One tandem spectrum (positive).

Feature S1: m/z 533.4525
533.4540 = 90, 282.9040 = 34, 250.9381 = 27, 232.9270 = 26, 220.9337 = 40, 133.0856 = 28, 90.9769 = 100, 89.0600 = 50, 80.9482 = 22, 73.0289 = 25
Ion formula C32H62NaO4+; adduct and structure open. This ion alone may not settle the call. Some main peaks are unassigned, so the spectrum may be mixed. RT 0.2 min.

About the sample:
Organism: Mus musculus
Mass spectrometer: Q Exactive Plus
Run details: treatment: acetamiprid; strain: Neuro-2a; material: cells
Title: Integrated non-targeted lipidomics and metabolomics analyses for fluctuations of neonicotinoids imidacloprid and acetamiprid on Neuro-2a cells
